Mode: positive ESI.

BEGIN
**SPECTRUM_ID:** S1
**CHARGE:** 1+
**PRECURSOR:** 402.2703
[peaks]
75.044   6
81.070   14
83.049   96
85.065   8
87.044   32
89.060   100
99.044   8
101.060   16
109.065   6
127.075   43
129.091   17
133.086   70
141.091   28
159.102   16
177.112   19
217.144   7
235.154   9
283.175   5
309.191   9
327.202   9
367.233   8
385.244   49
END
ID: Ion formula probably C17H40NO9+. (p = 0.65). Elutes at 241 s.
Structure candidates for C17H36O9 [M+NH4]+, most likely first: COCCOCCOCCOCCOCCOCCOCCOCCO 0.38; not listed 0.62
Peaks: 385.244 C17H37O9+ (loss of NH3); 367.233 C17H35O8+ (loss of H2O + NH3); 327.202 C14H31O8+ (loss of C3H9NO); 309.191 C14H29O7+ (loss of C3H11NO2); 283.175 C12H27O7+ (loss of C5H13NO2); 217.144 C11H21O4+ (loss of C6H19NO5); 177.112 C8H17O4+; 159.102 C8H15O3+; 141.091 C8H13O2+; 133.086 C6H13O3+; 129.091 C7H13O2+; 127.075 C7H11O2+; 109.065 C7H9O+; 101.060 C5H9O2+; 99.044 C5H7O2+; 89.060 C4H9O2+; 87.044 C4H7O2+; 85.065 C5H9O+; 83.049 C5H7O+; 81.070 C6H9+; 75.044 C3H7O2+

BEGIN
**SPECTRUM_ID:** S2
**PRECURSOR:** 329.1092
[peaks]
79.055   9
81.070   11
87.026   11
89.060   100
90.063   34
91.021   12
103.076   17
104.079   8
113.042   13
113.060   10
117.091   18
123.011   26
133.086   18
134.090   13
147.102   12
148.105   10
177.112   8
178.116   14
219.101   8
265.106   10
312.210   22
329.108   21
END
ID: By mass alone: 147.102 C7H15O3+, 133.086 C6H13O3+, 117.091 C6H13O2+, 113.060 C6H9O2+, 103.076 C5H11O2+, 89.060 C4H9O2+, 81.070 C6H9+, 79.055 C6H7+. Often a marker: 133.086 (polyethylene glycol unit), 89.060 (polyethylene glycol unit); isomers are possible. No formula scored well. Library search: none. Elutes at 242 s.

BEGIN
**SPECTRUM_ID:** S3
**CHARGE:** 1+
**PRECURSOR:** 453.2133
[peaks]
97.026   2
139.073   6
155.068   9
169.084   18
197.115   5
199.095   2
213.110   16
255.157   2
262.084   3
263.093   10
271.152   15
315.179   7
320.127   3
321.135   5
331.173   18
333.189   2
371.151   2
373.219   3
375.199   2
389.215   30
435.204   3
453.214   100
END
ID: No formula scored well. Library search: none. Elutes at 243 s.

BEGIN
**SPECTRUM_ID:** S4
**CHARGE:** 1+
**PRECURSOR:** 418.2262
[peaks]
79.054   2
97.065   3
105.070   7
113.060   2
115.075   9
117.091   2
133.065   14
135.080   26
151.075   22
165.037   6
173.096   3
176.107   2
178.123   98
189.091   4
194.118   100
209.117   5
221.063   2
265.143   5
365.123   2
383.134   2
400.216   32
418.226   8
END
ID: Mass differences fit H2O to 400.216. Ranked ion formulas (unconfirmed): C20H36NO6S+ (score 0.80, explains 98%); C23H33ClN3O2+ (score 0.20, explains 88%). If right, neutral C20H35NO6S, [M+H]+. If C20H36NO6S+: peaks explained: 400.216 C20H34NO5S+, 265.143 C15H21O4+, 209.117 C12H17O3+, 194.118 C11H16NO2+, 178.123 C11H16NO+, 165.037 C9H9OS+, 151.075 C9H11O2+, 135.080 C9H11O+, 133.065 C9H9O+, 115.075 C6H11O2+, 105.070 C8H9+. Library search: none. Elutes at 245 s.

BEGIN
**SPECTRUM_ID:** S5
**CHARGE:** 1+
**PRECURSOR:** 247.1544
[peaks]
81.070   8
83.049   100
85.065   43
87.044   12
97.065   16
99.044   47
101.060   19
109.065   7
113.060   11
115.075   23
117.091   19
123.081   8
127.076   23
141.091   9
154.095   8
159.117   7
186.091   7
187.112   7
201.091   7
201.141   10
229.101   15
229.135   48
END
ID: By mass alone: 141.091 C8H13O2+, 127.076 C7H11O2+, 117.091 C6H13O2+, 115.075 C6H11O2+, 113.060 C6H9O2+, 101.060 C5H9O2+, 99.044 C5H7O2+, 97.065 C6H9O+, 87.044 C4H7O2+, 85.065 C5H9O+, 83.049 C5H7O+, 81.070 C6H9+. No formula scored well. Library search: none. Elutes at 246 s.

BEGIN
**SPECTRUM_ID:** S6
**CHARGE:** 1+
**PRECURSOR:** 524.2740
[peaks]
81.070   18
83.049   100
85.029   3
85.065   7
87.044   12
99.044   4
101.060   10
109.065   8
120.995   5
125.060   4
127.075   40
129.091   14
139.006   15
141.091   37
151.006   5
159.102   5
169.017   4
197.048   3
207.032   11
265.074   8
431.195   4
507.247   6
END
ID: Ion formula probably C20H46NO12S+. (p = 0.88). Elutes at 247 s.
Peaks: 507.247 C20H43O12S+ (loss of NH3); 265.074 C10H17O6S+; 207.032 C7H11O5S+; 159.102 C8H15O3+; 151.006 C4H7O4S+; 141.091 C8H13O2+; 139.006 C3H7O4S+; 129.091 C7H13O2+; 127.075 C7H11O2+; 120.995 C3H5O3S+; 109.065 C7H9O+; 101.060 C5H9O2+; 99.044 C5H7O2+; 87.044 C4H7O2+; 85.065 C5H9O+; 83.049 C5H7O+; 81.070 C6H9+

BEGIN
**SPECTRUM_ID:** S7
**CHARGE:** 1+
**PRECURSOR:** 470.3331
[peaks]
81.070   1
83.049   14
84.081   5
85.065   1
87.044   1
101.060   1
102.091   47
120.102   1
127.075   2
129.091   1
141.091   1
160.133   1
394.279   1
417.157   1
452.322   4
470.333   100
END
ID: Ranked ion formulas (unconfirmed): C22H48NO9+ (score 0.90, explains 97%). If C22H48NO9+: fragments: 452.322 C22H46NO8+, 102.091 C5H12NO+, 84.081 C5H10N+, 83.049 C5H7O+. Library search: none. Elutes at 250 s.

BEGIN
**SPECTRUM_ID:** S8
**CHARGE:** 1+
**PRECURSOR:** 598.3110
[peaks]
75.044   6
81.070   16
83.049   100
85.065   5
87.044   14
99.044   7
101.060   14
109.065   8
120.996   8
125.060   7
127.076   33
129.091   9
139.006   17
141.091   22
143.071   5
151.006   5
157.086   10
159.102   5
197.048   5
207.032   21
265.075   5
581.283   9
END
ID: By mass alone: 159.102 C8H15O3+, 157.086 C8H13O3+, 141.091 C8H13O2+, 129.091 C7H13O2+, 127.076 C7H11O2+, 125.060 C7H9O2+, 109.065 C7H9O+, 101.060 C5H9O2+, 99.044 C5H7O2+, 87.044 C4H7O2+, 85.065 C5H9O+, 83.049 C5H7O+, 81.070 C6H9+, 75.044 C3H7O2+. No formula scored well. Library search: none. Elutes at 251 s.

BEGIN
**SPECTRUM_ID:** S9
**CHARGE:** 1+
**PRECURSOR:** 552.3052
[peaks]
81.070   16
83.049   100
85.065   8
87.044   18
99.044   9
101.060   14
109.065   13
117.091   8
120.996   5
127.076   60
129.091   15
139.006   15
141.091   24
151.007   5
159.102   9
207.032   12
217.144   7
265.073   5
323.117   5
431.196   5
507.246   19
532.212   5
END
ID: Mass differences fit C2H7N to 507.246. By mass alone: 159.102 C8H15O3+, 141.091 C8H13O2+, 129.091 C7H13O2+, 127.076 C7H11O2+, 117.091 C6H13O2+, 109.065 C7H9O+, 101.060 C5H9O2+, 99.044 C5H7O2+, 87.044 C4H7O2+, 85.065 C5H9O+, 83.049 C5H7O+, 81.070 C6H9+. No formula scored well. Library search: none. Elutes at 252 s.

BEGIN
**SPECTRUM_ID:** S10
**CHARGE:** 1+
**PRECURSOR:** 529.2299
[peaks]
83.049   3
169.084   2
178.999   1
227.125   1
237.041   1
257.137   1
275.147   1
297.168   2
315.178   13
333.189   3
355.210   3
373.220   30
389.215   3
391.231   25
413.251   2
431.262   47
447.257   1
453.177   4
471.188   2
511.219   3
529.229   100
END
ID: Ion formula probably C20H42NaO12S+. This ion alone may not settle the call. (p = 0.87). Elutes at 253 s.
Peaks: 529.229 C20H42NaO12S+ (precursor); 511.219 C20H40NaO11S+ (loss of H2O); 453.177 C17H34NaO10S+ (loss of C3H8O2); 431.262 C20H40NaO8+ (loss of H2O4S); 391.231 C17H36NaO8+ (loss of C3H6O4S); 389.215 C17H34NaO8+ (loss of C3H8O4S); 373.220 C17H34NaO7+ (loss of C3H8O5S); 333.189 C14H30NaO7+ (loss of C6H12O5S); 315.178 C14H28NaO6+; 169.084 C7H14NaO3+; 83.049 C5H7O+

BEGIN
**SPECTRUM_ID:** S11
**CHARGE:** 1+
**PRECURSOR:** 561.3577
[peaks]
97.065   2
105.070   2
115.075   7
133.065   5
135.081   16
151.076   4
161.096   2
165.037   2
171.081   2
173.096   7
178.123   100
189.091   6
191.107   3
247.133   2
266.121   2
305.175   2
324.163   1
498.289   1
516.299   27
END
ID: Mass differences fit C2H7N to 516.299. By mass alone: 135.081 C9H11O+, 115.075 C6H11O2+. Ranked ion formulas (unconfirmed): C28H53N2O7S+ (score 0.14, explains 97%). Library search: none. Elutes at 253 s.

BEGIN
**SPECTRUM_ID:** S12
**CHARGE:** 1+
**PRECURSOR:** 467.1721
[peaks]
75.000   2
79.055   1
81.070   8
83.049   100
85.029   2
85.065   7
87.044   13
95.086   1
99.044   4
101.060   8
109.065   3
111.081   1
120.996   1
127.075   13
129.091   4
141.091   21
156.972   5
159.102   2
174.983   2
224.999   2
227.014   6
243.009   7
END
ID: By mass alone: 141.091 C8H13O2+, 127.075 C7H11O2+, 101.060 C5H9O2+, 87.044 C4H7O2+, 85.065 C5H9O+, 83.049 C5H7O+, 81.070 C6H9+. Ranked ion formulas (unconfirmed): C21H32NaO8S+ (score 0.35, explains 98%). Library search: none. Elutes at 254 s.

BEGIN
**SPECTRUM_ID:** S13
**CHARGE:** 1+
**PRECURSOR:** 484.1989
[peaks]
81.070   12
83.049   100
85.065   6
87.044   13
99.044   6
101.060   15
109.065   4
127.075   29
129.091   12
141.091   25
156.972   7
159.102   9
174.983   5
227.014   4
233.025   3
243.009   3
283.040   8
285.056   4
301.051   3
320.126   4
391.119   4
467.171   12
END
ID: Mass differences fit NH3 to 467.171. By mass alone: 159.102 C8H15O3+, 141.091 C8H13O2+, 129.091 C7H13O2+, 127.075 C7H11O2+, 101.060 C5H9O2+, 99.044 C5H7O2+, 87.044 C4H7O2+, 85.065 C5H9O+, 83.049 C5H7O+, 81.070 C6H9+. No formula scored well. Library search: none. Elutes at 256 s.

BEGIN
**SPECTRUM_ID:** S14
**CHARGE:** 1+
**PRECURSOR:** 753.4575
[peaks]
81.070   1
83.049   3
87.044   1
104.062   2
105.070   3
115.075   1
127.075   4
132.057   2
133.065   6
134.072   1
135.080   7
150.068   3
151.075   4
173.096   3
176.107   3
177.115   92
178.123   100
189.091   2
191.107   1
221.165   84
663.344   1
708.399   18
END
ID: Mass differences fit C2H7N to 708.399. By mass alone: 135.080 C9H11O+. No formula scored well. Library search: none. Elutes at 258 s.

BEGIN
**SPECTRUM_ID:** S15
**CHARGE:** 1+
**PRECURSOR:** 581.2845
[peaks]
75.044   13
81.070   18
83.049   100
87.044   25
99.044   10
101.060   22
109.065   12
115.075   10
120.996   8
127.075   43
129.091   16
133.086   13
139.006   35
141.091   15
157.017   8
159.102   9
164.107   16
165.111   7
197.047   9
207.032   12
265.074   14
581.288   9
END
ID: By mass alone: 164.107 C10H14NO+, 159.102 C8H15O3+, 141.091 C8H13O2+, 133.086 C6H13O3+, 129.091 C7H13O2+, 127.075 C7H11O2+, 115.075 C6H11O2+, 109.065 C7H9O+, 101.060 C5H9O2+, 99.044 C5H7O2+, 87.044 C4H7O2+, 83.049 C5H7O+, 81.070 C6H9+, 75.044 C3H7O2+. No formula scored well. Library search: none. Elutes at 258 s.

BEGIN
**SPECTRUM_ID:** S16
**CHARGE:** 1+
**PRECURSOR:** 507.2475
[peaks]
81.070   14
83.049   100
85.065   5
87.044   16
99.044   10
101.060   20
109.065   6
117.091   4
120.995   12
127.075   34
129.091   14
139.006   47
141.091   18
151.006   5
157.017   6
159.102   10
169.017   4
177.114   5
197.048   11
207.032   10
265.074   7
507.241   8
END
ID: Ion formula probably C20H43O12S+. This ion alone may not settle the call. (p = 0.82). Elutes at 259 s.
Peaks: 507.241 C20H43O12S+ (precursor); 265.074 C10H17O6S+; 207.032 C7H11O5S+; 197.048 C6H13O5S+; 159.102 C8H15O3+; 157.017 C3H9O5S+; 151.006 C4H7O4S+; 141.091 C8H13O2+; 139.006 C3H7O4S+; 129.091 C7H13O2+; 127.075 C7H11O2+; 120.995 C3H5O3S+; 109.065 C7H9O+; 101.060 C5H9O2+; 99.044 C5H7O2+; 87.044 C4H7O2+; 85.065 C5H9O+; 83.049 C5H7O+; 81.070 C6H9+

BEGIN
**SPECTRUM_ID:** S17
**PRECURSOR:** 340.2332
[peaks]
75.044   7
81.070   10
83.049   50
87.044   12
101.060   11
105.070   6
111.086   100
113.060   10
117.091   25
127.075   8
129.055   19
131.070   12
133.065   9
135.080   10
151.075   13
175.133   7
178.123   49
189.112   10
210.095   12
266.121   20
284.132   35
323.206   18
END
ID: Ion formula probably C15H34NO7+. (p = 0.84). Elutes at 259 s.
Peaks: 323.206 C15H31O7+ (loss of NH3); 178.123 C11H16NO+ (loss of C4H18O6); 175.133 C9H19O3+ (loss of C6H15NO4); 151.075 C9H11O2+ (loss of C6H23NO5); 135.080 C9H11O+; 133.065 C9H9O+; 131.070 C6H11O3+; 129.055 C6H9O3+; 127.075 C7H11O2+; 117.091 C6H13O2+; 113.060 C6H9O2+; 105.070 C8H9+; 101.060 C5H9O2+; 87.044 C4H7O2+; 83.049 C5H7O+; 81.070 C6H9+; 75.044 C3H7O2+

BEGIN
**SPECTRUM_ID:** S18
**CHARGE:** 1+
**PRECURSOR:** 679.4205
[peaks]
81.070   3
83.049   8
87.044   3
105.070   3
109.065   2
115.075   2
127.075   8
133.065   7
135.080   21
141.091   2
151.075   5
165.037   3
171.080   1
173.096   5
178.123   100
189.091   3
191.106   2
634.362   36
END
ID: Mass differences fit C2H7N to 634.362. By mass alone: 135.080 C9H11O+, 127.075 C7H11O2+, 83.049 C5H7O+. No formula scored well. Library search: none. Elutes at 261 s.

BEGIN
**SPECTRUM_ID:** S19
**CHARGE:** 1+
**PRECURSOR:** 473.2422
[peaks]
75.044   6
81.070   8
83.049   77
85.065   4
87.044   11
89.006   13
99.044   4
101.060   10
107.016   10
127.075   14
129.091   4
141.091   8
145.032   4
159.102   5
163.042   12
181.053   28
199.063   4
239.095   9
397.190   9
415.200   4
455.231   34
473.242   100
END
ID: Mass differences fit H2O to 455.231. By mass alone: 159.102 C8H15O3+, 141.091 C8H13O2+, 129.091 C7H13O2+, 127.075 C7H11O2+, 101.060 C5H9O2+, 99.044 C5H7O2+, 87.044 C4H7O2+, 85.065 C5H9O+, 83.049 C5H7O+, 81.070 C6H9+, 75.044 C3H7O2+. Ranked ion formulas (unconfirmed): C20H41O10S+ (score 0.33, explains 100%). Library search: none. Elutes at 261 s.

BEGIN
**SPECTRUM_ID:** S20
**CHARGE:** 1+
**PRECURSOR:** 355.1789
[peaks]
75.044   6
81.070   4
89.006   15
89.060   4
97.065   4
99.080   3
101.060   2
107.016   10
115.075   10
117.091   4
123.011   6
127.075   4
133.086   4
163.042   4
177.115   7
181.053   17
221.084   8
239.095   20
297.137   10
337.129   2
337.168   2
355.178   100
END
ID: Mass differences fit H2O to 337.168. By mass alone: 133.086 C6H13O3+, 127.075 C7H11O2+, 117.091 C6H13O2+, 115.075 C6H11O2+, 101.060 C5H9O2+, 99.080 C6H11O+, 97.065 C6H9O+, 89.060 C4H9O2+, 81.070 C6H9+, 75.044 C3H7O2+. Often a marker: 133.086 (polyethylene glycol unit), 89.060 (polyethylene glycol unit); isomers are possible. Ranked ion formulas (unconfirmed): C15H31O7S+ (score 0.45, explains 92%). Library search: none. Elutes at 267 s.

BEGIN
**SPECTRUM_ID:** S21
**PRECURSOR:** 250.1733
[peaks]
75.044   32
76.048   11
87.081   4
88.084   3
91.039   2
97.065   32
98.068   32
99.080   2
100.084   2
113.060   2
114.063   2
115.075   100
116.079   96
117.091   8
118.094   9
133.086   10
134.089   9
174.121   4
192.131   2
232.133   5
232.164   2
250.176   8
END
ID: Ion formula probably C12H25O5+. What was isolated is the M+1 isotope of that ion. (p = 0.66). Elutes at 269 s.

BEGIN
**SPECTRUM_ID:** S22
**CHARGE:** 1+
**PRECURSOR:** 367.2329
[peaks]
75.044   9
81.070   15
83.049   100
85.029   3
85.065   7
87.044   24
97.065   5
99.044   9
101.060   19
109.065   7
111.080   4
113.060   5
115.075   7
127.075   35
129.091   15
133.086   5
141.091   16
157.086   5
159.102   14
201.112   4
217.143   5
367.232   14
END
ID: Ion C17H35O8+, likely [M+H]+ of C17H34O8; structure open. (p = 0.82). Elutes at 271 s.
Peaks: 367.232 C17H35O8+ (precursor); 217.143 C11H21O4+ (loss of C6H14O4); 159.102 C8H15O3+; 157.086 C8H13O3+; 141.091 C8H13O2+; 133.086 C6H13O3+; 129.091 C7H13O2+; 127.075 C7H11O2+; 115.075 C6H11O2+; 113.060 C6H9O2+; 111.080 C7H11O+; 109.065 C7H9O+; 101.060 C5H9O2+; 99.044 C5H7O2+; 97.065 C6H9O+; 87.044 C4H7O2+; 85.065 C5H9O+; 83.049 C5H7O+; 81.070 C6H9+; 75.044 C3H7O2+

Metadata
Source given for the study: environmental samples
Acquired on: Q Exactive
Preparation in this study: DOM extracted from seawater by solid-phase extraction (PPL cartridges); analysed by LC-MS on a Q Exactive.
Setting: coral reef
Extract: solid-phase extraction (PPL)
Method: Q Exactive LC-MS
Material: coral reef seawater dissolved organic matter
Project: DOM - Curacao Coral Reef
Keywords: DOM, Coral Reef, Curacao, non-targted Metabolomics
